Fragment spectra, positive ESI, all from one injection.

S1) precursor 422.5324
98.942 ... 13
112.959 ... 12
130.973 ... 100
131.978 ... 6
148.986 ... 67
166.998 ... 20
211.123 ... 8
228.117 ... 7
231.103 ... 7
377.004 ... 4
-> Reads as inorganic or metal-containing ion. Retention 236 s.

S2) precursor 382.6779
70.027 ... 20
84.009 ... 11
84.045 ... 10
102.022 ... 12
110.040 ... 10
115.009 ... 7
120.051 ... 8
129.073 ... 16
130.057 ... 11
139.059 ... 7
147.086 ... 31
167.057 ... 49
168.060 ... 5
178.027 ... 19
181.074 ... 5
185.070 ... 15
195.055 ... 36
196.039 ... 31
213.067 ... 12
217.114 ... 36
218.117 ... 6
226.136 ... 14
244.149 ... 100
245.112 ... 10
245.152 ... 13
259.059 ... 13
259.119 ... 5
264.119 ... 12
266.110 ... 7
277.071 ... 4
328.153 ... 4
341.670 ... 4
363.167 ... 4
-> Low-mass fragments fit 84.045 C4H6NO+, 84.009 C3H2NO2+. Retention 147 s.

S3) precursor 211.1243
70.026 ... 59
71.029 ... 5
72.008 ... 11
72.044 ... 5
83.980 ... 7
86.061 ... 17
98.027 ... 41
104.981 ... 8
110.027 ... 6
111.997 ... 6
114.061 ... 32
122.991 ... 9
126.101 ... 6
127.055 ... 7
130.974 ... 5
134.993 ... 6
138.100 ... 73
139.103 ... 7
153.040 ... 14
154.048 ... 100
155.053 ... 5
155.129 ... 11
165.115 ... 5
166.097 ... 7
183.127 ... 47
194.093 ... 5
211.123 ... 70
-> Unassigned. Retention 215 s.

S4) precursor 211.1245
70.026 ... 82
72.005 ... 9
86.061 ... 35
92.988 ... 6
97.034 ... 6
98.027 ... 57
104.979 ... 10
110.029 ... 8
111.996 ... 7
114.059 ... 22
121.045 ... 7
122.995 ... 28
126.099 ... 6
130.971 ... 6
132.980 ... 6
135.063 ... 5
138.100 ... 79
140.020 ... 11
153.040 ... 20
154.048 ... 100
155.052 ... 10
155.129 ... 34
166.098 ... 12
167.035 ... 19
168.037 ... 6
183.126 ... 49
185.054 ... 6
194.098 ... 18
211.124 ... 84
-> Losses from the precursor: NH3 to 194.098. Retention 221 s.

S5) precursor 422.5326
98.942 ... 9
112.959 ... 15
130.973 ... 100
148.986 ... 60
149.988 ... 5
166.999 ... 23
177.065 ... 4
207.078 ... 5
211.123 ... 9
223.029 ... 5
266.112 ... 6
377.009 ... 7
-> Reads as inorganic or metal-containing ion. Retention 230 s.

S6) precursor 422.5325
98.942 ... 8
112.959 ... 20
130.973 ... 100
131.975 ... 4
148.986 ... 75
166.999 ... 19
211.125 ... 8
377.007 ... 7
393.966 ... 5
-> Reads as inorganic or metal-containing ion. Retention 232 s.

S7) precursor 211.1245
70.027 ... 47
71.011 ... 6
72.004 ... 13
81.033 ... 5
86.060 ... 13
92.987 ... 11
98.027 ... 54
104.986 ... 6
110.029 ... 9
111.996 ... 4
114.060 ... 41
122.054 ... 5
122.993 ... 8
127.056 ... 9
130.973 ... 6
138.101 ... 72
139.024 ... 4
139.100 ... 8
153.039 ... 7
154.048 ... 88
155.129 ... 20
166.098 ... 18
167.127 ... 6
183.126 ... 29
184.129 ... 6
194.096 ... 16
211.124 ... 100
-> Unknown. Retention 218 s.

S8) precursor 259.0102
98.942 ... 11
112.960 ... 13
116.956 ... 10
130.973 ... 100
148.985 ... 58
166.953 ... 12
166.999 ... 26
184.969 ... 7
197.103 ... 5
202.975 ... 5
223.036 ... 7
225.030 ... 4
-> Reads as inorganic or metal-containing ion. This scan alone may not settle the call. Retention 243 s.

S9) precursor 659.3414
70.027 ... 10
120.050 ... 16
141.075 ... 23
169.073 ... 43 = C8H11NO3+•
183.128 ... 8
199.087 ... 22 = C12H11N2O+
211.124 ... 7 = C14H15N2+
217.114 ... 12
226.100 ... 5
227.084 ... 44
228.088 ... 7
229.100 ... 16
229.137 ... 7
230.098 ... 4 = C5H16N3O7+
244.113 ... 7
245.109 ... 14 = C5H17N4O7+
247.112 ... 7 = C18H15O+
298.141 ... 6 = C13H20N3O5+
316.155 ... 11
326.159 ... 6 = C16H24NO6+
344.171 ... 100
345.175 ... 22
346.177 ... 4
358.187 ... 4
491.246 ... 14 = C19H35N6O9+
492.249 ... 5
542.259 ... 5 = C27H36N5O7+
659.341 ... 26 = C32H47N6O9+ precursor
-> Best ion formula, uncertain: C32H47N6O9+. The call may need more than this one scan. Retention 184 s.
Ranked candidates for C32H46N6O9 [M+H]+: CC(N)C(=O)N1CCCC1C(=O)NC(Cc1ccccc1)C(=O)N1CCCC1C(=O)NC(CCC(=O)O)C(=O)NC(C(=O)O)C(C)C (in silico) 15%; other 85%

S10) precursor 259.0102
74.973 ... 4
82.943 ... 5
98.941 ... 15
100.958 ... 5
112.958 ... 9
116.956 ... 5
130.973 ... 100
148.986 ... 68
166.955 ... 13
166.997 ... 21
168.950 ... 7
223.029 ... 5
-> Reads as inorganic or metal-containing ion. This scan alone may not settle the call. Retention 239 s.

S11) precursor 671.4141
120.051 ... 7
126.026 ... 4
195.092 ... 4 = C13H11N2+
217.115 ... 12
245.112 ... 14 = C8H15N5O4+•
279.157 ... 11 = C12H19N6O2+
342.171 ... 5 = C21H20N5+
360.183 ... 8 = C21H22N5O+
376.215 ... 24 = C24H28N2O2+•
377.218 ... 6
473.272 ... 100 = C20H37N6O7+
474.275 ... 32
475.277 ... 4
-> Best ion formula, uncertain: C35H55N6O7+. The call may need more than this one scan. Retention 205 s.

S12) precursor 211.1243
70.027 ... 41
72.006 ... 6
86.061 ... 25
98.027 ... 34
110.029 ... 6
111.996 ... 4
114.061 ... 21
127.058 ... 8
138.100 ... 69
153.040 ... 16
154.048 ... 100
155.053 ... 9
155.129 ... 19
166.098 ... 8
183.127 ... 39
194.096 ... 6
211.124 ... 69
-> No confident match or formula. Retention 160 s.

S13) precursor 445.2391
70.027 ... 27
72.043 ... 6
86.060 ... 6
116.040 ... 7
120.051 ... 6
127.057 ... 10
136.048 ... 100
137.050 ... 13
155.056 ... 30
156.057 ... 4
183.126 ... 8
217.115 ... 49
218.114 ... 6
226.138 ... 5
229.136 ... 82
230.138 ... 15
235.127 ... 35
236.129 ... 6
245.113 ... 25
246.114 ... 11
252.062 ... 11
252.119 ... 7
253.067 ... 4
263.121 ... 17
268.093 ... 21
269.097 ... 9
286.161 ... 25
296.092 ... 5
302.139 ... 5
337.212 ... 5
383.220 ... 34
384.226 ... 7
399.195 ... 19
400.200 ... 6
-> Reads as magnesium adduct ion (MgC17H38N2O8Na+). Retention 207 s.

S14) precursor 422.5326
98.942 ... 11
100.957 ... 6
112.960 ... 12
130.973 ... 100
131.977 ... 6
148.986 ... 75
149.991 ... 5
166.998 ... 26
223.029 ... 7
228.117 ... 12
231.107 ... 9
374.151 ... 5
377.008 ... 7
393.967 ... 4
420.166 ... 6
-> Reads as inorganic or metal-containing ion. Retention 234 s.

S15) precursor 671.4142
70.026 ... 5
120.051 ... 8
126.025 ... 5
195.091 ... 5 = C13H11N2+
217.114 ... 13
229.137 ... 4
245.112 ... 13 = C8H15N5O4+•
279.156 ... 11 = C12H19N6O2+
342.172 ... 5 = C21H20N5+
360.183 ... 9 = C21H22N5O+
376.215 ... 26 = C24H28N2O2+•
377.219 ... 5
473.271 ... 100 = C20H37N6O7+
474.274 ... 35
475.276 ... 5
-> Best ion formula, uncertain: C35H55N6O7+. The call may need more than this one scan. Retention 209 s.

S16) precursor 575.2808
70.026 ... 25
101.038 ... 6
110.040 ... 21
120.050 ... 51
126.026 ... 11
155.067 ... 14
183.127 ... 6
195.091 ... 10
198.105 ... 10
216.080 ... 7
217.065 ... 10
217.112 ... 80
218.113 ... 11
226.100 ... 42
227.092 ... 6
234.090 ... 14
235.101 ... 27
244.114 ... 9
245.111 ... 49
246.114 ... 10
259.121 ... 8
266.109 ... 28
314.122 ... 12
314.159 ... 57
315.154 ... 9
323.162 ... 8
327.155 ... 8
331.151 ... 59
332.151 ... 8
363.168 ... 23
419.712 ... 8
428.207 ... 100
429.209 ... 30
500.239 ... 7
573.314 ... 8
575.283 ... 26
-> Low-mass fragments fit 101.038 C8H5+. Retention 150 s.

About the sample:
Source given for the study: Skin microbe isolates
Mass spectrometer: impact HD
Preparation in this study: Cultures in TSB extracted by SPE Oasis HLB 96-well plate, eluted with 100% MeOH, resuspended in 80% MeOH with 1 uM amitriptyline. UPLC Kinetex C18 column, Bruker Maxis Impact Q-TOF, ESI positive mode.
Setting: human skin isolate
Material: culture extract of skin isolate
Medium: TSB
Extract: SPE HLB, 100% MeOH elution
Title: Human Skin Microbiome Isolates
Tags: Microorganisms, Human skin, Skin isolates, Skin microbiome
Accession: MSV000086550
